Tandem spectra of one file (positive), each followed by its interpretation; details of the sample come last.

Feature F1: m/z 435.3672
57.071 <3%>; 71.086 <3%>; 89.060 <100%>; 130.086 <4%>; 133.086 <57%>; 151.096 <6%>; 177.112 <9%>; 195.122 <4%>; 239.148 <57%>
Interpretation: [M+H]+ of C24H50O6; a weak lead is CCCCCCCCCCCCCCOCCOCCOCCOCCOCCO or something close to it. Likely class: Organooxygen compounds. Confidence 0.52. Elutes at 5.4 min.
Peak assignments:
151.096: C6H15O4+
195.122: C8H19O5+
239.148: C10H23O6+
Chance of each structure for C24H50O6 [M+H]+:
CCCCCCCCCCCCCCOCCOCCOCCOCCOCCO (0.41)
CCCCCCCCCCCCC(C)OCCOCCOCCOCCOCCO (in silico) (0.03)
none of these (0.56)

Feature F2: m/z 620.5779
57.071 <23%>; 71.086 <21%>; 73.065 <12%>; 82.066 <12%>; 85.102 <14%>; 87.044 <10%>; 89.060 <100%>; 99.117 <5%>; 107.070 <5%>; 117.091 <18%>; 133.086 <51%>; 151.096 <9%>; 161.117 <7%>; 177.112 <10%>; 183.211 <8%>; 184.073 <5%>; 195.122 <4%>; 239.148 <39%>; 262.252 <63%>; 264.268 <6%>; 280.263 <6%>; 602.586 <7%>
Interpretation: Fragments with one fitting formula: 117.091 C6H13O2+, 89.060 C4H9O2+, 87.044 C4H7O2+, 85.102 C6H13+, 82.066 C5H8N+, 73.065 C4H9O+, 71.086 C5H11+, 57.071 C4H9+. Often a marker: 89.060 (polyethylene glycol unit); isomers are possible. Elutes at 5.4 min.

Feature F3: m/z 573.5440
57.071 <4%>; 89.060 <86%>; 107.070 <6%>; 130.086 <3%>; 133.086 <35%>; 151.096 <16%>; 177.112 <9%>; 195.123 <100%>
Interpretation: Fragments with one fitting formula: 107.070 C4H11O3+, 89.060 C4H9O2+. Often a marker: 89.060 (polyethylene glycol unit); isomers are possible. Elutes at 5.5 min.

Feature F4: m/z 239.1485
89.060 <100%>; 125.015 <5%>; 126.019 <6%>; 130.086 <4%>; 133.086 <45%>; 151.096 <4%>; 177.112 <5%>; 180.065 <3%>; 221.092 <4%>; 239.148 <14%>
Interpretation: Tentatively pentaethylene glycol, OCCOCCOCCOCCOCCO (C10H22O6, [M+H]+). Likely class: Organooxygen compounds. Confidence 0.54. Elutes at 5.5 min.
Peak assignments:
89.060: C4H9O2+
239.148: C10H23O6+ (precursor)
Chance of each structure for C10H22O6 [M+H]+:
pentaethylene glycol, OCCOCCOCCOCCOCCO (0.54)
none of these (0.46)

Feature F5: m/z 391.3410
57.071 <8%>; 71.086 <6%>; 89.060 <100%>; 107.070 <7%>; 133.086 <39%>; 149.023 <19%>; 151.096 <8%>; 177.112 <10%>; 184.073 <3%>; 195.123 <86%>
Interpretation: [M+H]+ of C22H46O5; probably 2-[2-[2-(2-tetradecoxyethoxy)ethoxy]ethoxy]ethanol, CCCCCCCCCCCCCCOCCOCCOCCOCCO or a near isomer. Likely class: Organooxygen compounds. Confidence 0.72. Elutes at 5.5 min.
Peak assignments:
57.071: C4H9+
71.086: C5H11+
107.070: C4H11O3+
151.096: C6H15O4+
195.123: C8H19O5+
Chance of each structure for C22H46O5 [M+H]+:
2-[2-[2-(2-tetradecoxyethoxy)ethoxy]ethoxy]ethanol, CCCCCCCCCCCCCCOCCOCCOCCOCCO (0.72)
none of these (0.28)

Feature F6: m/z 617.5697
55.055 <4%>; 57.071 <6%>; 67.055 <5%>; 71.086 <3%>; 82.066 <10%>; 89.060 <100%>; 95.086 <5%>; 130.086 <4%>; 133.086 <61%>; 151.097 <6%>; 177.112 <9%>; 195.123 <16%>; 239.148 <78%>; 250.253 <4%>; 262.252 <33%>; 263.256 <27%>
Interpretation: Fragments with one fitting formula: 89.060 C4H9O2+, 82.066 C5H8N+, 57.071 C4H9+. Often a marker: 89.060 (polyethylene glycol unit); isomers are possible. Elutes at 5.5 min.

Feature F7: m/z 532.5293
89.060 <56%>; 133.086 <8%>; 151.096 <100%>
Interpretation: [M+NH4]+ of C32H66O4; a weak lead is 2-[2-(2-hexacosoxyethoxy)ethoxy]ethanol, CCCCCCCCCCCCCCCCCCCCCCCCCCOCCOCCOCCO or something close to it. Likely class: Organooxygen compounds. Confidence 0.51. Elutes at 5.5 min.
Peak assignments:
151.096: C6H15O4+
Chance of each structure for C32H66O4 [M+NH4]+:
2-[2-(2-hexacosoxyethoxy)ethoxy]ethanol, CCCCCCCCCCCCCCCCCCCCCCCCCCOCCOCCOCCO (0.49)
1-[2-[2-(2-tridecoxyethoxy)ethoxy]ethoxy]tridecane, CCCCCCCCCCCCCOCCOCCOCCOCCCCCCCCCCCCC (0.06)
none of these (0.45)

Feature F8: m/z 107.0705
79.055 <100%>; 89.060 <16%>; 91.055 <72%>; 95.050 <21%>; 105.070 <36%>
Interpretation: Tentative composition C4H11O3+. This spectrum alone may not be enough to confirm it. Elutes at 5.6 min.

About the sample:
Instrument: q-exactive plus
This injection: run type: pooled QC
Data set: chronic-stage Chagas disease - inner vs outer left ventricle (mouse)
Tags: Chagas disease, chronic-stage, mouse model, chemical cartography, left ventricle, spatial mapping
